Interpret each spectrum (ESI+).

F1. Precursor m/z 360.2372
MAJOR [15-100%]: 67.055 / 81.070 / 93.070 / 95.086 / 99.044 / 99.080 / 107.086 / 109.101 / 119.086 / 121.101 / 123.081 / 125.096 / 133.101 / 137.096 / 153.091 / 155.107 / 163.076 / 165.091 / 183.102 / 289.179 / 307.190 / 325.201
Likely formula C18H30O6 ([M+NH4]+, ion C18H34NO6+). A better scan would help confirm this. It comes off at 3.2 min.
Assigned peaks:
  m/z 325.201 C18H29O5+
  m/z 307.190 C18H27O4+
  m/z 289.179 C18H25O3+
  m/z 183.102 C10H15O3+
  m/z 165.091 C10H13O2+
  m/z 163.076 C10H11O2+
  m/z 155.107 C9H15O2+
  m/z 153.091 C9H13O2+
  m/z 137.096 C9H13O+
  m/z 133.101 C10H13+
  m/z 119.086 C9H11+
  m/z 109.101 C8H13+
  m/z 107.086 C8H11+
  m/z 99.080 C6H11O+
  m/z 99.044 C5H7O2+
  m/z 95.086 C7H11+
  m/z 93.070 C7H9+
  m/z 81.070 C6H9+
  m/z 67.055 C5H7+

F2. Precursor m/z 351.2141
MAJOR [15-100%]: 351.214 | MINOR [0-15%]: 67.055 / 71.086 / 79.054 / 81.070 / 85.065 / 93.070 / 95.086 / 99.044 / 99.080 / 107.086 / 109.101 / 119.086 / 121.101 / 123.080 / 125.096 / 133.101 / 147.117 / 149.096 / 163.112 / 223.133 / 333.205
Likely formula C20H30O5 ([M+H]+, ion C20H31O5+). It comes off at 3.2 min.
Assigned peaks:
  m/z 351.214 C20H31O5+ precursor
  m/z 333.205 C20H29O4+
  m/z 223.133 C13H19O3+
  m/z 163.112 C11H15O+
  m/z 149.096 C10H13O+
  m/z 147.117 C11H15+
  m/z 133.101 C10H13+
  m/z 119.086 C9H11+
  m/z 109.101 C8H13+
  m/z 107.086 C8H11+
  m/z 99.080 C6H11O+
  m/z 99.044 C5H7O2+
  m/z 95.086 C7H11+
  m/z 93.070 C7H9+
  m/z 85.065 C5H9O+
  m/z 81.070 C6H9+
  m/z 79.054 C6H7+
  m/z 71.086 C5H11+
  m/z 67.055 C5H7+

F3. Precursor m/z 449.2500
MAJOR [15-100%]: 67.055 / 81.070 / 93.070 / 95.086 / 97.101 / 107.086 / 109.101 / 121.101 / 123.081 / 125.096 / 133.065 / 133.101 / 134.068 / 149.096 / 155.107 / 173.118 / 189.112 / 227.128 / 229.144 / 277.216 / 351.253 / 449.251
Best ion formula, uncertain: C23H38NaO7+. A better scan would help confirm this. It comes off at 3.2 min.
Assigned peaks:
  m/z 449.251 C23H38NaO7+ precursor
  m/z 277.216 C18H29O2+
  m/z 229.144 C12H21O4+
  m/z 227.128 C12H19O4+
  m/z 189.112 C9H17O4+
  m/z 173.118 C9H17O3+
  m/z 155.107 C9H15O2+
  m/z 149.096 C10H13O+
  m/z 133.101 C10H13+
  m/z 133.065 C9H9O+
  m/z 109.101 C8H13+
  m/z 107.086 C8H11+
  m/z 97.101 C7H13+
  m/z 95.086 C7H11+
  m/z 93.070 C7H9+
  m/z 81.070 C6H9+
  m/z 67.055 C5H7+

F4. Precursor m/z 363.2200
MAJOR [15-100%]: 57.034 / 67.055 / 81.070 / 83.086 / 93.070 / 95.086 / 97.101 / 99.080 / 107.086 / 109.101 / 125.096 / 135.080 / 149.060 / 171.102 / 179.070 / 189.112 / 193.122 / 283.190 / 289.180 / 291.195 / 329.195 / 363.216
Small ions: 171.102 C9H15O3+, 109.101 C8H13+, 107.086 C8H11+, 97.101 C7H13+, 95.086 C7H11+, 93.070 C7H9+, 83.086 C6H11+, 81.070 C6H9+, 67.055 C5H7+, 57.034 C3H5O+. Ranked ion formulas (unconfirmed): C18H35O5S+ (score 0.13, explains 91%). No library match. It comes off at 3.2 min.

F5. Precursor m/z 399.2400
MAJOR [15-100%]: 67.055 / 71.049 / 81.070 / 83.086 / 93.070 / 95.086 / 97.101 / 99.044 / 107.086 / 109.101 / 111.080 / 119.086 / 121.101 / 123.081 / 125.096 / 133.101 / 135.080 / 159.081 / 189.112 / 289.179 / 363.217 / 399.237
Best ion formula, uncertain: C21H35O7+. It comes off at 3.2 min.
Assigned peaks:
  m/z 399.237 C21H35O7+ precursor
  m/z 363.217 C21H31O5+
  m/z 289.179 C18H25O3+
  m/z 189.112 C9H17O4+
  m/z 159.081 C11H11O+
  m/z 135.080 C9H11O+
  m/z 133.101 C10H13+
  m/z 119.086 C9H11+
  m/z 111.080 C7H11O+
  m/z 109.101 C8H13+
  m/z 107.086 C8H11+
  m/z 99.044 C5H7O2+
  m/z 97.101 C7H13+
  m/z 95.086 C7H11+
  m/z 93.070 C7H9+
  m/z 83.086 C6H11+
  m/z 81.070 C6H9+
  m/z 71.049 C4H7O+
  m/z 67.055 C5H7+

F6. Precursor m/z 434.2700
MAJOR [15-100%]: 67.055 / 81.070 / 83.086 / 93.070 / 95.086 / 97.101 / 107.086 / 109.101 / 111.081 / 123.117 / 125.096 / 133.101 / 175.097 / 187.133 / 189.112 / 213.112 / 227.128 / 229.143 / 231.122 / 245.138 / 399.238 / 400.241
Small ions: 133.101 C10H13+, 123.117 C9H15+, 109.101 C8H13+, 107.086 C8H11+, 97.101 C7H13+, 95.086 C7H11+, 93.070 C7H9+, 83.086 C6H11+, 81.070 C6H9+, 67.055 C5H7+. Formula: undetermined. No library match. It comes off at 3.2 min.

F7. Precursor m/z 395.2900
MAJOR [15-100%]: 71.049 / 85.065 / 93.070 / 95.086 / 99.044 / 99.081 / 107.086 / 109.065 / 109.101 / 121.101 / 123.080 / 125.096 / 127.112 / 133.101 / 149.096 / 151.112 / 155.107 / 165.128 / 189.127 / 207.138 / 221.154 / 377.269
Small ions: 133.101 C10H13+, 109.101 C8H13+, 107.086 C8H11+, 95.086 C7H11+, 93.070 C7H9+, 71.049 C4H7O+. Formula: undetermined. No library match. It comes off at 3.2 min.

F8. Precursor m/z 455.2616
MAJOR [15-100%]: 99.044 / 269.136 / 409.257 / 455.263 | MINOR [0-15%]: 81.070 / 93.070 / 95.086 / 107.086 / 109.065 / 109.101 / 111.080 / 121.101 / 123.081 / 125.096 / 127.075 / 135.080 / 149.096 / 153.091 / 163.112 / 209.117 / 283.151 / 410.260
Best ion formula, uncertain: C22H40NaO8+. Another ion of the same compound would help confirm this. It comes off at 3.2 min.
Assigned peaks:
  m/z 455.263 C22H40NaO8+ precursor
  m/z 409.257 C21H38NaO6+
  m/z 283.151 C13H24NaO5+
  m/z 269.136 C12H22NaO5+
  m/z 209.117 C12H17O3+
  m/z 163.112 C11H15O+
  m/z 153.091 C9H13O2+
  m/z 149.096 C10H13O+
  m/z 135.080 C9H11O+
  m/z 127.075 C7H11O2+
  m/z 111.080 C7H11O+
  m/z 109.101 C8H13+
  m/z 109.065 C7H9O+
  m/z 107.086 C8H11+
  m/z 99.044 C5H7O2+
  m/z 95.086 C7H11+
  m/z 93.070 C7H9+
  m/z 81.070 C6H9+

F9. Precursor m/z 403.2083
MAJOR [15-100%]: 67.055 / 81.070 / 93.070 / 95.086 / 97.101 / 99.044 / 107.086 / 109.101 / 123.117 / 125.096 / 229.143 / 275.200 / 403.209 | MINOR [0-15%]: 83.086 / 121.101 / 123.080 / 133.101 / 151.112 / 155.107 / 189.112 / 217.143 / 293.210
Best ion formula, uncertain: C21H32NaO6+. Another ion of the same compound would help confirm this. It comes off at 3.2 min.
Assigned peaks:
  m/z 403.209 C21H32NaO6+ precursor
  m/z 229.143 C12H21O4+
  m/z 217.143 C11H21O4+
  m/z 189.112 C9H17O4+
  m/z 155.107 C9H15O2+
  m/z 151.112 C10H15O+
  m/z 133.101 C10H13+
  m/z 123.117 C9H15+
  m/z 109.101 C8H13+
  m/z 107.086 C8H11+
  m/z 99.044 C5H7O2+
  m/z 97.101 C7H13+
  m/z 95.086 C7H11+
  m/z 93.070 C7H9+
  m/z 83.086 C6H11+
  m/z 81.070 C6H9+
  m/z 67.055 C5H7+

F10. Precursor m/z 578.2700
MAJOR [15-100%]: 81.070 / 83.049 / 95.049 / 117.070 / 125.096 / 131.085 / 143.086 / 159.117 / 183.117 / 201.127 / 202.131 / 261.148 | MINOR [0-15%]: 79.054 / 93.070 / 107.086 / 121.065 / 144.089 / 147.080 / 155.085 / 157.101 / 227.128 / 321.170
Small ions: 159.117 C12H15+, 157.101 C12H13+, 155.085 C12H11+, 143.086 C11H11+, 131.085 C10H11+, 117.070 C9H9+, 107.086 C8H11+, 93.070 C7H9+, 81.070 C6H9+, 79.054 C6H7+. Formula: undetermined. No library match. It comes off at 3.2 min.

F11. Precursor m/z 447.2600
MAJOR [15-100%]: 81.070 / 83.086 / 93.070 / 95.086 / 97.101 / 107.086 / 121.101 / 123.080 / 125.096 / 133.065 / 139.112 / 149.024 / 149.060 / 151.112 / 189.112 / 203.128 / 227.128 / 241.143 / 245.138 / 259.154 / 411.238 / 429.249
Best ion formula, uncertain: C22H39O9+. It comes off at 3.3 min.
Assigned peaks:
  m/z 429.249 C22H37O8+
  m/z 411.238 C22H35O7+
  m/z 259.154 C13H23O5+
  m/z 245.138 C12H21O5+
  m/z 241.143 C13H21O4+
  m/z 227.128 C12H19O4+
  m/z 203.128 C10H19O4+
  m/z 189.112 C9H17O4+
  m/z 151.112 C10H15O+
  m/z 149.060 C9H9O2+
  m/z 149.024 C8H5O3+
  m/z 139.112 C9H15O+
  m/z 133.065 C9H9O+
  m/z 107.086 C8H11+
  m/z 97.101 C7H13+
  m/z 95.086 C7H11+
  m/z 93.070 C7H9+
  m/z 83.086 C6H11+
  m/z 81.070 C6H9+

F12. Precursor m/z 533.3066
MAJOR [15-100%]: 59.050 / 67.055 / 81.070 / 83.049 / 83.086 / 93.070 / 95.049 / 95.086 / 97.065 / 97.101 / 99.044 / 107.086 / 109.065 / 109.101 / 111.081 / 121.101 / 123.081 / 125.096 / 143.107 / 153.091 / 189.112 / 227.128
Small ions: 109.101 C8H13+, 107.086 C8H11+, 97.101 C7H13+, 95.086 C7H11+, 93.070 C7H9+, 83.086 C6H11+, 81.070 C6H9+, 67.055 C5H7+, 59.050 C3H7O+. Ranked ion formulas (unconfirmed): C25H45N2O10+ (score 0.15, explains 100%). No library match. It comes off at 3.3 min.

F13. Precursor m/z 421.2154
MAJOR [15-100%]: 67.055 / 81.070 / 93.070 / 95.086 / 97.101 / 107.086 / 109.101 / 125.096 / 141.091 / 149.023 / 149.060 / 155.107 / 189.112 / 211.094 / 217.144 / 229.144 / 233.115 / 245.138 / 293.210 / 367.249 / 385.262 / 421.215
Small ions: 109.101 C8H13+, 107.086 C8H11+, 97.101 C7H13+, 95.086 C7H11+, 93.070 C7H9+, 81.070 C6H9+, 67.055 C5H7+. Formula: undetermined. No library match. It comes off at 3.3 min.

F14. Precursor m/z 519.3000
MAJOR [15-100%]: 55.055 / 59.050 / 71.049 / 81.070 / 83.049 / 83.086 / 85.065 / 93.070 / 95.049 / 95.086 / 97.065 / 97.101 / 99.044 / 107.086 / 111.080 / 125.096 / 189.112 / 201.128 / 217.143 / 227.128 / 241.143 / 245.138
Small ions: 107.086 C8H11+, 97.101 C7H13+, 95.086 C7H11+, 93.070 C7H9+, 83.086 C6H11+, 81.070 C6H9+, 71.049 C4H7O+, 59.050 C3H7O+, 55.055 C4H7+. Ranked ion formulas (unconfirmed): C22H47O13+ (score 0.08, explains 100%). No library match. It comes off at 3.3 min.

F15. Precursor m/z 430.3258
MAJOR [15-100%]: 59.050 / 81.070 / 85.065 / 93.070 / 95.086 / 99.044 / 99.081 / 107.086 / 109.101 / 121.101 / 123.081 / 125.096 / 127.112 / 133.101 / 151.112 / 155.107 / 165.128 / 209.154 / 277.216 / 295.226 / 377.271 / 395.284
Small ions: 133.101 C10H13+, 109.101 C8H13+, 107.086 C8H11+, 95.086 C7H11+, 93.070 C7H9+, 81.070 C6H9+, 59.050 C3H7O+. Formula: undetermined. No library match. It comes off at 3.3 min.

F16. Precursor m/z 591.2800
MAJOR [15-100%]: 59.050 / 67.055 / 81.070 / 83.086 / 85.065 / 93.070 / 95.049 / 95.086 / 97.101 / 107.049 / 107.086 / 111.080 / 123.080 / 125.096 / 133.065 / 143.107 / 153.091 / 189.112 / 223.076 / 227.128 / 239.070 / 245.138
Small ions: 107.086 C8H11+, 97.101 C7H13+, 95.086 C7H11+, 93.070 C7H9+, 83.086 C6H11+, 81.070 C6H9+, 67.055 C5H7+, 59.050 C3H7O+. Ranked ion formulas (unconfirmed): C31H43O11+ (score 0.27, explains 100%). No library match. It comes off at 3.3 min.

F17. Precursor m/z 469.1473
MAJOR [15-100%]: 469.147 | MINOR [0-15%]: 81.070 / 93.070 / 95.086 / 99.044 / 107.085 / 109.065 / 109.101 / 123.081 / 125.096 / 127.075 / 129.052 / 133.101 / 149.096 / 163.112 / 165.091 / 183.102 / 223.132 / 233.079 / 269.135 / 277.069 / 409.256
Likely formula C23H26O9 ([M+Na]+, ion C23H26NaO9+). Likely class: Benzene and substituted derivatives. Another ion of the same compound would help confirm this. It comes off at 3.3 min.
Assigned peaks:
  m/z 469.147 C23H26NaO9+ precursor
  m/z 277.069 C12H14NaO6+
  m/z 233.079 C11H14NaO4+
  m/z 223.132 C13H19O3+
  m/z 183.102 C10H15O3+
  m/z 165.091 C10H13O2+
  m/z 163.112 C11H15O+
  m/z 149.096 C10H13O+
  m/z 133.101 C10H13+
  m/z 129.052 C4H10NaO3+
  m/z 127.075 C7H11O2+
  m/z 109.101 C8H13+
  m/z 109.065 C7H9O+
  m/z 107.085 C8H11+
  m/z 99.044 C5H7O2+
  m/z 95.086 C7H11+
  m/z 93.070 C7H9+
  m/z 81.070 C6H9+

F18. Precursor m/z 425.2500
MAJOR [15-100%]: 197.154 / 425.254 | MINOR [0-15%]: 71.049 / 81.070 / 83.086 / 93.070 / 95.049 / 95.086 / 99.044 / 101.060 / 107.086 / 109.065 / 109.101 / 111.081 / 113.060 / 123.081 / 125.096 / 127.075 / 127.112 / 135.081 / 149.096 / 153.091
Best ion formula, uncertain: C21H38NaO7+. A better scan would help confirm this. It comes off at 3.3 min.
Assigned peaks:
  m/z 425.254 C21H38NaO7+ precursor
  m/z 197.154 C12H21O2+
  m/z 153.091 C9H13O2+
  m/z 149.096 C10H13O+
  m/z 135.081 C9H11O+
  m/z 127.112 C8H15O+
  m/z 127.075 C7H11O2+
  m/z 113.060 C6H9O2+
  m/z 111.081 C7H11O+
  m/z 109.101 C8H13+
  m/z 109.065 C7H9O+
  m/z 107.086 C8H11+
  m/z 101.060 C5H9O2+
  m/z 99.044 C5H7O2+
  m/z 95.086 C7H11+
  m/z 95.049 C6H7O+
  m/z 93.070 C7H9+
  m/z 83.086 C6H11+
  m/z 81.070 C6H9+
  m/z 71.049 C4H7O+

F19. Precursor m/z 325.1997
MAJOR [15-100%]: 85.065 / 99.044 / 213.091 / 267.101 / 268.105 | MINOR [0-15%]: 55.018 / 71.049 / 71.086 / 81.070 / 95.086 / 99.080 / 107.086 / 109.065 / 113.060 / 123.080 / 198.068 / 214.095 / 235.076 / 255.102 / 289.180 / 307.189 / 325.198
Best ion formula, uncertain: C18H29O5+. A better scan would help confirm this. Some main peaks are unassigned, so the spectrum may be mixed. It comes off at 3.3 min.

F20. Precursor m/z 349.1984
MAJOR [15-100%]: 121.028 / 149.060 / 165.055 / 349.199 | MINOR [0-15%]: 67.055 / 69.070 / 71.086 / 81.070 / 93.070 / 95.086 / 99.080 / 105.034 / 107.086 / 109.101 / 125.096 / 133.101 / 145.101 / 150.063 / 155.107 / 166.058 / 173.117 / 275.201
Best ion formula, uncertain: C20H29O5+. A better scan would help confirm this. It comes off at 3.3 min.
Assigned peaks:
  m/z 349.199 C20H29O5+ precursor
  m/z 275.201 C18H27O2+
  m/z 173.117 C9H17O3+
  m/z 165.055 C9H9O3+
  m/z 155.107 C9H15O2+
  m/z 149.060 C9H9O2+
  m/z 145.101 C11H13+
  m/z 133.101 C10H13+
  m/z 121.028 C7H5O2+
  m/z 109.101 C8H13+
  m/z 107.086 C8H11+
  m/z 105.034 C7H5O+
  m/z 99.080 C6H11O+
  m/z 95.086 C7H11+
  m/z 93.070 C7H9+
  m/z 81.070 C6H9+
  m/z 71.086 C5H11+
  m/z 69.070 C5H9+
  m/z 67.055 C5H7+

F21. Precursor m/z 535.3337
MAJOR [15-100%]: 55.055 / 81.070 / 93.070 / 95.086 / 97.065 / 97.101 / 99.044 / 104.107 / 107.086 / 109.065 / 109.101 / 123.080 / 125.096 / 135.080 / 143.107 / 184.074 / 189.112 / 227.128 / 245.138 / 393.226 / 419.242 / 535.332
Small ions: 109.101 C8H13+, 107.086 C8H11+, 104.107 C5H14NO+, 97.101 C7H13+, 95.086 C7H11+, 93.070 C7H9+, 81.070 C6H9+, 55.055 C4H7+. Commonly read as 104.107 (choline), though other structures fit. Formula: undetermined. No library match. It comes off at 3.3 min.

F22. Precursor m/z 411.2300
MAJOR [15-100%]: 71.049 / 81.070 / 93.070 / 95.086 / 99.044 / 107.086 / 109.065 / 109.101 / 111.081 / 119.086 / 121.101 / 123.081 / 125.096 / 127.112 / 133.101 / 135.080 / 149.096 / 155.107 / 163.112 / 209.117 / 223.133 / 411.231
Small ions: 133.101 C10H13+, 119.086 C9H11+, 109.101 C8H13+, 107.086 C8H11+, 95.086 C7H11+, 93.070 C7H9+, 81.070 C6H9+, 71.049 C4H7O+. Ranked ion formulas (unconfirmed): C22H36O5P+ (score 0.10, explains 100%). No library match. It comes off at 3.3 min.

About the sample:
Species: Homo sapiens
Acquired on: Q Exactive
Material: arm skin swab
Time: day 1
Extract: ethanol-water (9:1)
Method: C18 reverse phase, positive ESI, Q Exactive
